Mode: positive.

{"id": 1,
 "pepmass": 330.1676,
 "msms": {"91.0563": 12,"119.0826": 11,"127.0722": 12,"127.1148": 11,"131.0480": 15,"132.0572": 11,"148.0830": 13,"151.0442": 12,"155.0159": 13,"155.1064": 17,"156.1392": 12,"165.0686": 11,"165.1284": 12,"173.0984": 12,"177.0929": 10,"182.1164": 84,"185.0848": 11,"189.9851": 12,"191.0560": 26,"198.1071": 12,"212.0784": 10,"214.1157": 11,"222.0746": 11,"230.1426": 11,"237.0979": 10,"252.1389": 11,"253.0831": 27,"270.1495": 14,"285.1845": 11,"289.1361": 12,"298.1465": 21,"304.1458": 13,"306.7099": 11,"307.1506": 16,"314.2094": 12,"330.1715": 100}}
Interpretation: Fragments with one fitting formula: 165.1284 C11H17O+, 156.1392 C9H18NO+. It comes off at 227 s.

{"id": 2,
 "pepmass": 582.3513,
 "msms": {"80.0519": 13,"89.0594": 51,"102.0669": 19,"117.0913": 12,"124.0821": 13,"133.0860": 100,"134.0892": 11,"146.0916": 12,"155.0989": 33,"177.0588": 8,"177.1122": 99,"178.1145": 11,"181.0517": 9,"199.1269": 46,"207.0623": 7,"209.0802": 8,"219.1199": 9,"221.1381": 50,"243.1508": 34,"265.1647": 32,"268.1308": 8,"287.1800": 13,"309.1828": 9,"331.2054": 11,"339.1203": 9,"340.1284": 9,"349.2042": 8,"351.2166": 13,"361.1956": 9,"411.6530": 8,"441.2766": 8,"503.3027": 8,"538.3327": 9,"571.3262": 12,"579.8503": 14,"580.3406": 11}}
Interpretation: Fragments with one fitting formula: 146.0916 C5H12N3O2+, 117.0913 C6H13O2+, 89.0594 C4H9O2+. It comes off at 232 s.

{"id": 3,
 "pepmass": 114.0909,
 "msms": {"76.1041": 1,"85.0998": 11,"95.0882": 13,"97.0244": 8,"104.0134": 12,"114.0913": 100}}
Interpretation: Best ion formula, uncertain: C6H12NO+. This scan alone may not settle the call. It comes off at 233 s.

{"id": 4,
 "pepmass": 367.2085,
 "msms": {"97.0655": [26, "C6H9O+"],"109.0646": [26, "C7H9O+"],"113.0963": [20, "C7H13O+"],"117.0949": 23,"123.0417": [16, "C5H8NaO2+"],"132.1029": 17,"145.0624": [20, "C8H10NaO+"],"162.0442": 18,"163.0809": 16,"164.1133": 16,"166.0956": 17,"175.1129": [16, "C12H15O+"],"175.1320": [22, "C9H19O3+"],"181.1021": [16, "C14H13+"],"188.1046": 17,"192.1148": [17, "C12H16O2+•"],"195.0980": [93, "C9H16NaO3+"],"209.1133": 24,"229.0161": 16,"233.0744": 17,"233.1719": 24,"234.1835": 16,"243.1109": 16,"249.1490": [23, "C15H21O3+"],"263.1184": 16,"267.1554": [23, "C13H24NaO4+"],"273.1739": 17,"275.1688": 17,"303.1551": 21,"321.2719": 17,"333.2148": 17,"347.1068": 20,"351.2140": 30,"365.1919": 58,"365.2256": 17,"367.2090": [100, "C18H32NaO6+ precursor"]}}
Interpretation: Best ion formula, uncertain: C18H32NaO6+. This scan alone may not settle the call. It comes off at 241 s.

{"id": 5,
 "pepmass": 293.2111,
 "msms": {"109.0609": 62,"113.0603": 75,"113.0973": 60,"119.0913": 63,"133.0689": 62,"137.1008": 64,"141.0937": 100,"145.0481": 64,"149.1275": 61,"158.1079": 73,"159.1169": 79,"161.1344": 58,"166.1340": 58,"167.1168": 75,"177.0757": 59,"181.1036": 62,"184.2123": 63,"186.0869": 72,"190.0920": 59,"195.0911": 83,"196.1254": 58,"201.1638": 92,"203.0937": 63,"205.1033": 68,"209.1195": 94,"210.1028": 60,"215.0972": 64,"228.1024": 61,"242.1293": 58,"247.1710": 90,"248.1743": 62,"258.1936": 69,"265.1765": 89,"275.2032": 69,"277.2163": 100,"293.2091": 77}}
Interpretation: Ion formula C18H29O3+; adduct and structure open. Much of the strong signal is not assigned to this ion. It comes off at 250 s.

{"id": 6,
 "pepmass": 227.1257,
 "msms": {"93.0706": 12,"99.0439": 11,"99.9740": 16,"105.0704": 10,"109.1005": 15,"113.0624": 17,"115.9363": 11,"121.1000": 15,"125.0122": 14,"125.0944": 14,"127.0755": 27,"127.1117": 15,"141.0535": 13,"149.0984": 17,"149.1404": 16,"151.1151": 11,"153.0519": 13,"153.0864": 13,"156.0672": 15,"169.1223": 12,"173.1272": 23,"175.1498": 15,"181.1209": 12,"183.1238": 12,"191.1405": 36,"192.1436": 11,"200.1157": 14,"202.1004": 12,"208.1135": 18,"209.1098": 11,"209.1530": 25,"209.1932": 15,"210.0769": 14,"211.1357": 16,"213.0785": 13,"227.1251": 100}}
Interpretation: Mass differences fit HCN to 200.1157, CH2O2 to 181.1209. Fragments with one fitting formula: 149.1404 C5H17N4O+, 109.1005 C8H13+. It comes off at 255 s.

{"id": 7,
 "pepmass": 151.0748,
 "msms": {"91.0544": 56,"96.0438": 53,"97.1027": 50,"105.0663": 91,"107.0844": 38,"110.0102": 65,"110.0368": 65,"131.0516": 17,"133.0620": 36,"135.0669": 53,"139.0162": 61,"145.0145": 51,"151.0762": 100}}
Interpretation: C9H11O2+; most likely C9H10O2 as [M+H]+. No structure assigned. It comes off at 257 s.

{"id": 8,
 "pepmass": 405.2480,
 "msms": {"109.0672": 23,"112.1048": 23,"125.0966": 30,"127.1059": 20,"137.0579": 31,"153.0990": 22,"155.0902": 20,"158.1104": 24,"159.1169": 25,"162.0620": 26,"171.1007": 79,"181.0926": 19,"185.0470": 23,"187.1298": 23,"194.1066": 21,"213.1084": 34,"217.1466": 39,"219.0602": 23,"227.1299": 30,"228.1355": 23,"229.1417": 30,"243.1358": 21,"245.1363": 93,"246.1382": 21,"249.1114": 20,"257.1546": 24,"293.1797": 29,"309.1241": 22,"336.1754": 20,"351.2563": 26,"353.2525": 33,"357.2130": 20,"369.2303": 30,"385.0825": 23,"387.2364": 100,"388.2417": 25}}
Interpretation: Ion formula C20H37O8+; adduct and structure open. This scan alone may not settle the call. It comes off at 264 s.

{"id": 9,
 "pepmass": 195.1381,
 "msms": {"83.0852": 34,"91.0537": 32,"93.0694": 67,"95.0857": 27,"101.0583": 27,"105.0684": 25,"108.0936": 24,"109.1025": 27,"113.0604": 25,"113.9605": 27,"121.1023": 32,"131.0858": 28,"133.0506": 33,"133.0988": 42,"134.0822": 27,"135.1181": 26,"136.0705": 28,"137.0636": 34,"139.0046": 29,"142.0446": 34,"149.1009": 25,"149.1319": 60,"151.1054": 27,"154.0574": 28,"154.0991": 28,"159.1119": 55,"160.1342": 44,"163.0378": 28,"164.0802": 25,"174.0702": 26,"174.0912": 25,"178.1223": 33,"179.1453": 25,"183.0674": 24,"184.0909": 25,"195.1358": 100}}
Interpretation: Mass differences fit CH2O2 to 149.1319. Fragments with one fitting formula: 149.1319 C11H17+, 113.0604 C6H9O2+, 95.0857 C7H11+, 93.0694 C7H9+, 91.0537 C7H7+, 83.0852 C6H11+. It comes off at 267 s.

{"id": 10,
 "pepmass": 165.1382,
 "msms": {"82.0653": [31, "C5H8N+ (C5H9N lost)"],"83.0672": 16,"95.0838": 27,"96.0806": [100, "C6H10N+ (C4H7N lost)"],"97.0910": 22,"111.1161": [81, "C8H15+ (C2H2N2 lost)"],"116.0648": 30,"120.0827": 20,"123.0065": 23,"124.0889": 7,"138.1271": [84, "C9H16N+ (HCN lost)"],"139.1335": 27,"139.9813": 20,"141.9783": 23,"143.0819": 27,"148.0153": 16,"149.0814": 15,"152.0796": 17,"153.0667": 3,"165.1373": [77, "C10H17N2+ precursor"]}}
Interpretation: C10H17N2+; most likely C10H16N2 as [M+H]+. No structure assigned. This scan alone may not settle the call. It comes off at 275 s.
Ranked candidates for C10H16N2 [M+H]+: 2,5-diisocyano-2,5-dimethylhexane, [C-]#[N+]C(C)(C)CCC(C)(C)[N+]#[C-]: 0.28; 1,8-diisocyanooctane, [C-]#[N+]CCCCCCCC[N+]#[C-]: 0.12; 2,2,5,5-tetramethylhexanedinitrile, CC(C)(C#N)CCC(C)(C)C#N: 0.09; 2,5-diisocyano-2,4-dimethylhexane, [C-]#[N+]C(C)C(C)CC(C)(C)[N+]#[C-]: 0.04; something else: 0.47

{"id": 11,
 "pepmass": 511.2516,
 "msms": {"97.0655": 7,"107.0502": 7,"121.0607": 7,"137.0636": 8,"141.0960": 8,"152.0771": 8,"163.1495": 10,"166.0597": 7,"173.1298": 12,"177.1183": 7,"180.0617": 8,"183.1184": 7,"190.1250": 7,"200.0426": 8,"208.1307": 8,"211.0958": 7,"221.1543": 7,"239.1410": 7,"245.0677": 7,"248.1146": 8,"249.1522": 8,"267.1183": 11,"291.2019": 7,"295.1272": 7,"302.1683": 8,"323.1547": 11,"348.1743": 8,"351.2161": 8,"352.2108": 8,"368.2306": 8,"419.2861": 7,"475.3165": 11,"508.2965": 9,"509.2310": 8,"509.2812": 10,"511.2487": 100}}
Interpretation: Best ion formula, uncertain: C24H40NaO10+. This ion alone may not settle the call. It comes off at 282 s.

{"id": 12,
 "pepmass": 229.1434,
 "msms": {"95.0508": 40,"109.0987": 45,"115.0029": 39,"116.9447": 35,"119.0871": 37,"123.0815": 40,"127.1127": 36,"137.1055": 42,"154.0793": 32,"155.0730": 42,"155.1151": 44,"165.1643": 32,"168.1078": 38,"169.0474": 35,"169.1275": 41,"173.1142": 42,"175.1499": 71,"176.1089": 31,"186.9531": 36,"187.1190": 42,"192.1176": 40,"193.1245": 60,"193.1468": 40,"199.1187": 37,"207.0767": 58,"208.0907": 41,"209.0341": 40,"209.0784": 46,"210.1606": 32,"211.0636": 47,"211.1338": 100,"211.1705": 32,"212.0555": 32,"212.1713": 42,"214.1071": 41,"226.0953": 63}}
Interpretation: Best ion formula, uncertain: C12H21O4+. Much of the strong signal is not assigned to this ion. It comes off at 288 s.

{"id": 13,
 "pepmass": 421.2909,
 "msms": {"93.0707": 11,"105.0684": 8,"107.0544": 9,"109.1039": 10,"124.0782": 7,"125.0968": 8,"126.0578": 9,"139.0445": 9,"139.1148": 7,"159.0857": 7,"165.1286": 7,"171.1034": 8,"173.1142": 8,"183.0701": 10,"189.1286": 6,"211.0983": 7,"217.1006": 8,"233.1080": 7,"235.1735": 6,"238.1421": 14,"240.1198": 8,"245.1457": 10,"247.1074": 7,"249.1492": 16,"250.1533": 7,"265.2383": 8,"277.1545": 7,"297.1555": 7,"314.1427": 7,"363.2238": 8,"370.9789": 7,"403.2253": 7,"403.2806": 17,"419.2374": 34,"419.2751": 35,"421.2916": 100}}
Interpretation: Mass differences fit H2O to 403.2806. Fragments with one fitting formula: 125.0968 C8H13O+, 93.0707 C7H9+. It comes off at 288 s.

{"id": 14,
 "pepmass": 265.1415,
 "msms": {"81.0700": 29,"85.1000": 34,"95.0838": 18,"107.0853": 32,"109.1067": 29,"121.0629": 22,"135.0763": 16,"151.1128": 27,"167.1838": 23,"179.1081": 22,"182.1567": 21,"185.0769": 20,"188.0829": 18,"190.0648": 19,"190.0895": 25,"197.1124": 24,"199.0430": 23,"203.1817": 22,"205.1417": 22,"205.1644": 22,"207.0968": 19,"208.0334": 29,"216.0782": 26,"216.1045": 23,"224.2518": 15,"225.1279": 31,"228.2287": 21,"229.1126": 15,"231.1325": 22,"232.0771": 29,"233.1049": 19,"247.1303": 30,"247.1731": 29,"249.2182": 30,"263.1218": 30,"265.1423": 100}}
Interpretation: Best ion formula, uncertain: C13H22NaO4+. It comes off at 289 s.

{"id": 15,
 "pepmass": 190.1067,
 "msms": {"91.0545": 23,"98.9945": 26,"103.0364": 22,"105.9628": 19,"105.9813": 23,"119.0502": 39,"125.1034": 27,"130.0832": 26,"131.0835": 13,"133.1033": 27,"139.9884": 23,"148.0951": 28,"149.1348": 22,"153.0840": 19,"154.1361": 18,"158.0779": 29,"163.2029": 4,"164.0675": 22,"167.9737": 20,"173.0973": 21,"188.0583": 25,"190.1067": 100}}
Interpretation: Best ion formula, uncertain: C8H16NO4+. This scan alone may not settle the call. Much of the strong signal is not assigned to this ion. It comes off at 293 s.

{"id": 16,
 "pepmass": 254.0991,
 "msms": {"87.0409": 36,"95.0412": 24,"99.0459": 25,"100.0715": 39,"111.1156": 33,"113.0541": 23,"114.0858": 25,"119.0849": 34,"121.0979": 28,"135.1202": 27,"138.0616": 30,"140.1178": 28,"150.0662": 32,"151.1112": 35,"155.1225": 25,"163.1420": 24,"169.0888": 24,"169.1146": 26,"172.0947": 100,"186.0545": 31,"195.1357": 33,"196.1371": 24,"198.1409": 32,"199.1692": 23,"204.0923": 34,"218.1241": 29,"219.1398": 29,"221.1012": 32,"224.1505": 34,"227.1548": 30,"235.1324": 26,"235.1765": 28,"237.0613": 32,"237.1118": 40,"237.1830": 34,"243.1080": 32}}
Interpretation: No confident match or formula. It comes off at 295 s.

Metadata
Listed for the study as a whole: Homo sapiens, environmental samples
Instrument: maXis
Preparation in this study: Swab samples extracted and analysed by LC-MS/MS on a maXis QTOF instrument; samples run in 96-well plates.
This injection: material: house floor surface
Dataset: Amazon skin and environmental samples
